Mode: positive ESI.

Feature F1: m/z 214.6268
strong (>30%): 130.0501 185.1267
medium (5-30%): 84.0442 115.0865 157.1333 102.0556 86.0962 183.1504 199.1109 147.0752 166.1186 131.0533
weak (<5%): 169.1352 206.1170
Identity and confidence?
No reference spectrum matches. No confident formula. tR 2.0 min.

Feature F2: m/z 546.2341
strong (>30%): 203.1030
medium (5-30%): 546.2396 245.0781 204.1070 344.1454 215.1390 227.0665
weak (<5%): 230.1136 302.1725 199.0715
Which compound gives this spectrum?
Ion C22H36N5O11+, likely [M+H]+ of C22H35N5O11; structure open. A better scan would help confirm this. tR 2.0 min.
Candidates for C22H35N5O11 [M+H]+, with the chance of each: CC(C)C(NC(=O)C(N)CC(=O)O)C(=O)N1CCCC1C(=O)NC(CO)C(=O)NC(CCC(=O)O)C(=O)O (in silico) 15%; none of these 85%

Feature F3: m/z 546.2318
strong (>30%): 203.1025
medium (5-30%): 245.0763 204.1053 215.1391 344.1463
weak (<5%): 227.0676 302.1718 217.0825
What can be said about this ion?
Best ion formula, uncertain: C22H36N5O11+. A better scan would help confirm this. tR 2.0 min.
Candidates for C22H35N5O11 [M+H]+, with the chance of each: CC(C)C(NC(=O)C(N)CC(=O)O)C(=O)N1CCCC1C(=O)NC(CO)C(=O)NC(CCC(=O)O)C(=O)O (in silico) 12%; none of these 88%

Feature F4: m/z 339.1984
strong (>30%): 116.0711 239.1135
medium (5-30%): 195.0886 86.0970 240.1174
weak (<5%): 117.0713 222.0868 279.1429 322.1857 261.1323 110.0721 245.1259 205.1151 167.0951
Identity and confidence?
Best ion formula, uncertain: C16H27N4O4+. tR 2.9 min.

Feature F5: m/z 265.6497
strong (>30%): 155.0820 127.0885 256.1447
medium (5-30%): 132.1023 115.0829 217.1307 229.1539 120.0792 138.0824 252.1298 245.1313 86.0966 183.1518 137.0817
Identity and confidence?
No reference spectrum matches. No confident formula. tR 3.3 min.

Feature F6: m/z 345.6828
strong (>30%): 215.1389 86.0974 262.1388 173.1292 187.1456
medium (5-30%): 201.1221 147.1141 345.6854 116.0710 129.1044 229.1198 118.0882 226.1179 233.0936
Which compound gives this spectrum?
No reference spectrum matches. No confident formula. Fragments with one fitting formula: 118.0882 C5H12NO2+, 116.0710 C5H10NO2+, 86.0974 C5H12N+. Commonly read as 86.0974 (leucine or isoleucine immonium), though other structures fit. tR 2.0 min.

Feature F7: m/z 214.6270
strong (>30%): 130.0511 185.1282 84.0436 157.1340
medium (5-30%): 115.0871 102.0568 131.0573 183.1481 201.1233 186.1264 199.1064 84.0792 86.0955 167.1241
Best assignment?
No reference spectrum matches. No confident formula. tR 2.0 min.

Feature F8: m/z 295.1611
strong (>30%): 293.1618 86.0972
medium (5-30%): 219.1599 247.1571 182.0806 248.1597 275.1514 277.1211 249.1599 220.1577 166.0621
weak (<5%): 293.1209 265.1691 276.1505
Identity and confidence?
The ion is C15H23N2O4+. tR 1.8 min.

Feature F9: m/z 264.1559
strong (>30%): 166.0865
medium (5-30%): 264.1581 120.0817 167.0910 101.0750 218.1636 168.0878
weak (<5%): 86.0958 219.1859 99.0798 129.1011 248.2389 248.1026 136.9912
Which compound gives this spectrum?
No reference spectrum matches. Tentative formulas, best first: C15H22NO3+ (score 0.38, explains 40%). Fragments with one fitting formula: 120.0817 C8H10N+. Commonly read as 120.0817 (phenylalanine immonium), though other structures fit. tR 4.4 min.

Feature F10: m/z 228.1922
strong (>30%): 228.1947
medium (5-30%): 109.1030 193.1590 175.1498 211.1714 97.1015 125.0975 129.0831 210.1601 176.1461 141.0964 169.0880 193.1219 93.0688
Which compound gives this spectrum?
Fragments: 193.1590 C13H21O+, 109.1030 C8H13+. Best ion formula, uncertain: C13H26NO2+. tR 4.5 min.

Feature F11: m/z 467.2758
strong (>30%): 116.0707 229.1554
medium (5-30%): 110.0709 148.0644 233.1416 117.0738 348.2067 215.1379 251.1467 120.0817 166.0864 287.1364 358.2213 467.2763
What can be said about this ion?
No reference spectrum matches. No confident formula. Fragments with one fitting formula: 120.0817 C8H10N+, 116.0707 C5H10NO2+. tR 3.8 min.

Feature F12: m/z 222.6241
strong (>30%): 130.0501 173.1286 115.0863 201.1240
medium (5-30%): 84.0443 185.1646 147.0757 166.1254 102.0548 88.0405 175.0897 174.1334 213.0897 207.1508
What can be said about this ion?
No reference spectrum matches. No confident formula. tR 2.0 min.

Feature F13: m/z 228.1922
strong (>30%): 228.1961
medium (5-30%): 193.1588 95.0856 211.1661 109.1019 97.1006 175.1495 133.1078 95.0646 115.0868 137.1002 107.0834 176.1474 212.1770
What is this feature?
Best ion formula, uncertain: C13H26NO2+. tR 4.6 min.

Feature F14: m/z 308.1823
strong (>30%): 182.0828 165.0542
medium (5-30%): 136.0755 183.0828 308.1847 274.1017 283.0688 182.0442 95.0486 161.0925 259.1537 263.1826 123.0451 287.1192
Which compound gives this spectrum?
Assigned ions: 182.0828 C9H12NO3+, 182.0442 C8H8NO4+, 165.0542 C9H9O3+, 136.0755 C8H10NO+. Tentatively Tyr-C8:0, CCCCCCCC(=O)NC(Cc1ccc(O)cc1)C(=O)O (C17H25NO4, [M+H]+). Likely class: Carboxylic acids and derivatives. tR 4.4 min.
Candidates for C17H25NO4 [M+H]+, with the chance of each: Tyr-C8:0, CCCCCCCC(=O)NC(Cc1ccc(O)cc1)C(=O)O 70%; none of these 30%

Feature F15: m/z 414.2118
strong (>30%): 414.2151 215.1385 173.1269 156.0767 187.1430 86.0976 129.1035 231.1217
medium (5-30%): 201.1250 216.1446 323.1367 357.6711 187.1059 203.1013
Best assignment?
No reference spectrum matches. No confident formula. Fragments with one fitting formula: 86.0976 C5H12N+. Commonly read as 86.0976 (leucine or isoleucine immonium), though other structures fit. tR 1.9 min.

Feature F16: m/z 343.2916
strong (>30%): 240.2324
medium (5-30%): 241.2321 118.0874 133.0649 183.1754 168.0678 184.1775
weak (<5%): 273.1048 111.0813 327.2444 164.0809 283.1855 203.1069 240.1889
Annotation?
Best ion formula, uncertain: C19H39N2O3+. tR 4.7 min.

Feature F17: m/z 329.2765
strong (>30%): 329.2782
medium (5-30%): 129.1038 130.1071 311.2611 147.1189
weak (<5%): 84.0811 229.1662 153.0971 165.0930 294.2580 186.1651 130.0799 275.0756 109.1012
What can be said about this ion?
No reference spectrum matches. No confident formula. Fragments with one fitting formula: 129.1038 C6H13N2O+, 84.0811 C5H10N+. Commonly read as 84.0811 (lysine or pipecolate immonium), though other structures fit. tR 4.6 min.

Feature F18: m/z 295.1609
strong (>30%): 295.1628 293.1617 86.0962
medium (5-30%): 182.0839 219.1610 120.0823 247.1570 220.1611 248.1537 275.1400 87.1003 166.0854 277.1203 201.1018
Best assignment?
The ion is C15H23N2O4+. tR 1.9 min.

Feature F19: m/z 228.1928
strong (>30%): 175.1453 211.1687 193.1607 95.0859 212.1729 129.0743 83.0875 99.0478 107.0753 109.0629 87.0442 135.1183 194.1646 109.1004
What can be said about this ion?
Best ion formula, uncertain: C13H26NO2+. tR 4.5 min.

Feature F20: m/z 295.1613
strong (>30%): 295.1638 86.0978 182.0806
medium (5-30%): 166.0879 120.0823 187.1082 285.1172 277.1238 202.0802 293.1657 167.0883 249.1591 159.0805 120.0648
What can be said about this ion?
Likely H-Leu-Tyr-OH, CC(C)CC(N)C(=O)NC(Cc1ccc(O)cc1)C(=O)O or a close isomer (C15H22N2O4, [M+H]+). Likely class: Carboxylic acids and derivatives. A better scan would help confirm this. tR 1.9 min.
Candidates for C15H22N2O4 [M+H]+, with the chance of each: H-Leu-Tyr-OH, CC(C)CC(N)C(=O)NC(Cc1ccc(O)cc1)C(=O)O 21%; Ile-Tyr, CCC(C)C(N)C(=O)NC(Cc1ccc(O)cc1)C(=O)O 7%; none of these 72%

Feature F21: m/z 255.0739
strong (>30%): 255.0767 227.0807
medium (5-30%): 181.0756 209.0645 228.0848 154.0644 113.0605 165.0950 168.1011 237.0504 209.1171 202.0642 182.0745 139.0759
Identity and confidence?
Ion C14H11N2O3+, likely [M+H]+ of C14H10N2O3; structure open. A better scan would help confirm this. tR 4.2 min.
Candidates for C14H10N2O3 [M+H]+, with the chance of each: 9H-Pyrido(3,4-b)indole-3-carboxylic acid, 1-acetyl-, CC(=O)c1nc(C(=O)O)cc2c1[nH]c1ccccc12 13%; O=C(O)c1cc2c([nH]c3ccccc32)c(C=CO)n1 (in silico) 9%; none of these 78%

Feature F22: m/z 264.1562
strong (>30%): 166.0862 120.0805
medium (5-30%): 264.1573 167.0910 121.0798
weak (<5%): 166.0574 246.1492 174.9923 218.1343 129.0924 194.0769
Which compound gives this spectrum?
Fragment formulas: 166.0862 C9H12NO2+, 120.0805 C8H10N+. Tentatively Phe-C6:0, CCCCCC(=O)NC(Cc1ccccc1)C(=O)O (C15H21NO3, [M+H]+). Likely class: Carboxylic acids and derivatives. tR 4.4 min.
Candidates for C15H21NO3 [M+H]+, with the chance of each: Phe-C6:0, CCCCCC(=O)NC(Cc1ccccc1)C(=O)O 64%; 2-(4-methylpentanoylamino)-3-phenylpropanoic acid, CC(C)CCC(=O)NC(Cc1ccccc1)C(=O)O 7%; none of these 29%

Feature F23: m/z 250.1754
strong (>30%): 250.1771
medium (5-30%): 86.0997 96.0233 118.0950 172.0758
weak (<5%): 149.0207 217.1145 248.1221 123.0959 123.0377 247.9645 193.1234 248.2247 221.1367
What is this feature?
The ion is C13H25NNaO2+. Another ion of the same compound would help confirm this. tR 4.6 min.

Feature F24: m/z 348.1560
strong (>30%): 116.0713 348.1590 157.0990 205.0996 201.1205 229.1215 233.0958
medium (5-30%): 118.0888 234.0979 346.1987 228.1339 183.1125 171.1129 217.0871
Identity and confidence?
Assigned ions: 233.0958 C9H17N2O3S+, 228.1339 C10H18N3O3+, 157.0990 C7H13N2O2+, 116.0713 C5H10NO2+. Best ion formula, uncertain: C14H26N3O5S+. tR 1.8 min.
Candidates for C14H25N3O5S [M+H]+, with the chance of each: Thr-Met-Pro, CSCCC(NC(=O)C(N)C(C)O)C(=O)N1CCCC1C(=O)O 14%; none of these 86%

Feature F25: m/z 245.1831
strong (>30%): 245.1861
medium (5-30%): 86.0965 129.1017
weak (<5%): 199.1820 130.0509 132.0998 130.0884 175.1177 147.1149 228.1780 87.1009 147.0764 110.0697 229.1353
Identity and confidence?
Assigned ions: 199.1820 C11H23N2O+, 130.0509 C5H8NO3+, 129.1017 C6H13N2O+, 86.0965 C5H12N+. Ion C12H25N2O3+, likely [M+H]+ of C12H24N2O3; structure open. Likely class: Carboxylic acids and derivatives. tR 2.2 min.
Candidates for C12H24N2O3 [M+H]+, with the chance of each: Leucylleucine, CC(C)CC(N)C(=O)NC(CC(C)C)C(=O)O 26%; H-Leu-Ile-OH, CCC(C)C(NC(=O)C(N)CC(C)C)C(=O)O 7%; H-Ile-Leu-OH, CCC(C)C(N)C(=O)NC(CC(C)C)C(=O)O 3%; none of these 64%

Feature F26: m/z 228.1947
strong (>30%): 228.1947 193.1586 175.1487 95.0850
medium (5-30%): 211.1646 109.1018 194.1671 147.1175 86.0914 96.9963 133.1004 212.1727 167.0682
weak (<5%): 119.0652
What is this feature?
The ion is C13H26NO2+. Likely class: Fatty Acyls. A better scan would help confirm this. tR 4.6 min.

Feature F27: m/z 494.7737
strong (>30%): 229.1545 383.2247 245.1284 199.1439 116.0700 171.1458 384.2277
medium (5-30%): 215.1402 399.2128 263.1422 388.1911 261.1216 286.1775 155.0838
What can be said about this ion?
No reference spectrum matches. No confident formula. Fragments with one fitting formula: 116.0700 C5H10NO2+. tR 3.8 min.

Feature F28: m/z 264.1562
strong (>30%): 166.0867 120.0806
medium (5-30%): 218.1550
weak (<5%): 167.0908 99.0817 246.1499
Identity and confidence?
Tentatively Phe-C6:0, CCCCCC(=O)NC(Cc1ccccc1)C(=O)O (C15H21NO3, [M+H]+). Likely class: Carboxylic acids and derivatives. tR 4.4 min.
Candidates for C15H21NO3 [M+H]+, with the chance of each: Phe-C6:0, CCCCCC(=O)NC(Cc1ccccc1)C(=O)O 64%; 2-(4-methylpentanoylamino)-3-phenylpropanoic acid, CC(C)CCC(=O)NC(Cc1ccccc1)C(=O)O 7%; none of these 29%

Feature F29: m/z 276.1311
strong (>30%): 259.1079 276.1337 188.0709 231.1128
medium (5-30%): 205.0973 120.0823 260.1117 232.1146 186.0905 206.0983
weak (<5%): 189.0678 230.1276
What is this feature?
[M+H]+ of C14H17N3O3; a weak lead is Alanyl-tryptophan, CC(N)C(=O)NC(Cc1c[nH]c2ccccc12)C(=O)O or something close to it. Likely class: Carboxylic acids and derivatives. tR 2.1 min.
Candidates for C14H17N3O3 [M+H]+, with the chance of each: Alanyl-tryptophan, CC(N)C(=O)NC(Cc1c[nH]c2ccccc12)C(=O)O 65%; CC(N)C(=O)NC(Cc1cc2ccccc2[nH]1)C(=O)O 4%; none of these 31%

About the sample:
Instrument: maXis
Preparation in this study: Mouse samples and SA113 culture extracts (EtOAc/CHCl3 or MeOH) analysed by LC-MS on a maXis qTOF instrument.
Study design: Mice with atopic dermatitis model samples grouped G1 to G4 were analysed by LC-MS, alongside cultures of Staphylococcus aureus SA113 extracted with different solvents. Blanks and a standard mix were run for quality control.
Extract: methanol
Run type: medium control
Strain: SA113
Data set: Staphylococcus aureus SA113 - Mice atopic dermatitis experiments
